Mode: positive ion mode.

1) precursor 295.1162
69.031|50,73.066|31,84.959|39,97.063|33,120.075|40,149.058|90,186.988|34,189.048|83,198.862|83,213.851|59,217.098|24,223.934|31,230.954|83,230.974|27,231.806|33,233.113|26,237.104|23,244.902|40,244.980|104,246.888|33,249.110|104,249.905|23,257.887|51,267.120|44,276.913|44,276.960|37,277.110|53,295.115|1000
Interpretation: Best ion formula, uncertain: C13H20NaO6+. It comes off at 7.6 min.

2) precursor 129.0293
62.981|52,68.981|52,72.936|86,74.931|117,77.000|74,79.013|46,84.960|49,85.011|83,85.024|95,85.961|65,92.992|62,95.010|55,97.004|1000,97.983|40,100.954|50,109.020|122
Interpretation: Reads as inorganic or metal-containing ion. This scan alone may not settle the call. It comes off at 7.8 min.

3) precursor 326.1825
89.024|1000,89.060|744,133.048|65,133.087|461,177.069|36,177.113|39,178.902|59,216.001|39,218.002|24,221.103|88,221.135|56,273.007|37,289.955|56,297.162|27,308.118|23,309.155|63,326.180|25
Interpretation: [M+NH4]+ of C13H24O8, probably 1,3,6,9,12,15,18-heptaoxacycloicosan-2-one, O=C1OCCOCCOCCOCCOCCOCCO1. It comes off at 7.8 min.
Candidates for C13H24O8 [M+NH4]+, with the chance of each: 1,3,6,9,12,15,18-heptaoxacycloicosan-2-one, O=C1OCCOCCOCCOCCOCCOCCO1 (72%) | not listed (28%)
Fragment ions: 326.180 precursor | 309.155 C13H25O8+ loss of NH3 | 221.103 C9H17O6+ | 133.087 C6H13O3+ | 89.060 C4H9O2+ | 89.024 C3H5O3+

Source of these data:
Organism: Mus musculus
MS platform: 6545 Q-TOF LC/MS
Run details: treatment: untreated control; extract: chloroform-methanol-water (1:3:1); material: bronchoalveolar lavage fluid; health: healthy; latitude and longitude as deposited: 40.00 N, 83.02 W
Title: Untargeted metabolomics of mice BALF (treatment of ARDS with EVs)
